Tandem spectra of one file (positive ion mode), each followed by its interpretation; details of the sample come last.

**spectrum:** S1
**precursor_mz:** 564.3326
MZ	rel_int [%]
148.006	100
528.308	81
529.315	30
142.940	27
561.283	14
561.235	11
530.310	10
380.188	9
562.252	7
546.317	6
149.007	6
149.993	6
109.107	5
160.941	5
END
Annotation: Ion formula C29H51NNaO6S+; adduct and structure open. This scan alone may not settle the call. It comes off at 5.4 min.

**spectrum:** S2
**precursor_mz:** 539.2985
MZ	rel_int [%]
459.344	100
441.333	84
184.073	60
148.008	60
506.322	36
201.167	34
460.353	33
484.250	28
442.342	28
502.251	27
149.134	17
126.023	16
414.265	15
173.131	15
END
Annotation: Precursor loses SO3 to 459.344. Small ions: 149.134 C11H17+. No formula scored well. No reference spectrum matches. It comes off at 5.4 min.

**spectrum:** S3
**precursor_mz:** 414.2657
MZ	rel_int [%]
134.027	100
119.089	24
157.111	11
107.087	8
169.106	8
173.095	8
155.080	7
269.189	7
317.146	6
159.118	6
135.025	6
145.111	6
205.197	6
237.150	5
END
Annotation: Tentative formulas, best first: C22H40NO4S+ (89% of fragment height). The first would be C22H39NO4S as [M+H]+. Under C22H40NO4S+: main product ions: 269.189 C19H25O+, 237.150 C14H21O3+, 205.197 C15H25+, 173.095 C12H13O+, 169.106 C10H17S+, 159.118 C12H15+, 134.027 C4H8NO2S+, 119.089 C6H15S+, 107.087 C8H11+. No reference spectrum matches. It comes off at 5.5 min.

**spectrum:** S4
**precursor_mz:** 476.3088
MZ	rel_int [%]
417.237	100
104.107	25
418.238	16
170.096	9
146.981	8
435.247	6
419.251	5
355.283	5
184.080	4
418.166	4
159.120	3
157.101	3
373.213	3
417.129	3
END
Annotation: A weak lead: LPC O-14:0, C22H48NO6P, [M+Na]+. It comes off at 5.5 min.
Assigned peaks: 104.107 C5H14NO+; 146.981 C2H5NaO4P+; 417.237 C19H39NaO6P+ (C3H9N lost); 419.251 C19H41NaO6P+ (C3H7N lost)

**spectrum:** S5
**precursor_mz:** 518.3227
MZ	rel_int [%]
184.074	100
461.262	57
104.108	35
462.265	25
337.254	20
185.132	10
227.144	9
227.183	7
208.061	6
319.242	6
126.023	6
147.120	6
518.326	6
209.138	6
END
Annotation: Likely the lipid LPC 18:3 (C26H48NO7P, [M+H]+). It comes off at 5.5 min.
Assigned peaks: 104.108 C5H14NO+; 184.074 C5H15NO4P+; 185.132 C14H17+; 208.061 C10H10NO4+; 227.183 C17H23+; 518.326 C26H49NO7P+ precursor

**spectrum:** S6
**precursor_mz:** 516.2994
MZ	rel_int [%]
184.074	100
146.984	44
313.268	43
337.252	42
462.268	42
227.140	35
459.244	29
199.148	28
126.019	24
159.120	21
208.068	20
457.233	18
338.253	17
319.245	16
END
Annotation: Precursor loses 3 H2O to 462.268, C3H9N to 457.233. Small ions: 126.019 C5H4NO3+. No formula scored well. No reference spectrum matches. It comes off at 5.8 min.

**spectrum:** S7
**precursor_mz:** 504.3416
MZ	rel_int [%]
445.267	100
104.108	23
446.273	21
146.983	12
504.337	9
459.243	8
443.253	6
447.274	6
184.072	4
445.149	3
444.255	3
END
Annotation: A weak lead: LPC O-16:0, C24H52NO6P, [M+Na]+. It comes off at 6.0 min.
Assigned peaks: 104.108 C5H14NO+; 445.267 C21H43NaO6P+ (C3H9N lost)

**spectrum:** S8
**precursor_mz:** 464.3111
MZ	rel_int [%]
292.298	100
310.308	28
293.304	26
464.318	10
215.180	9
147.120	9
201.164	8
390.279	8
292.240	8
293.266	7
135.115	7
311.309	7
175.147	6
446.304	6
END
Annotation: Likely the lipid LPE O-18:2 (C23H46NO6P, [M+H]+). It comes off at 6.1 min.
Assigned peaks: 175.147 C13H19+; 201.164 C15H21+; 215.180 C16H23+; 292.298 C20H38N+; 390.279 C20H41NO4P+ (C3H6O2 lost); 446.304 C23H45NO5P+ (H2O lost); 464.318 C23H47NO6P+ precursor

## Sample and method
Source given for the study: animalia
Acquired on: maXis
Preparation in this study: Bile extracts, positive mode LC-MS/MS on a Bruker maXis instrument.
Method: positive mode LC-MS/MS, maXis
Material: bile
Project: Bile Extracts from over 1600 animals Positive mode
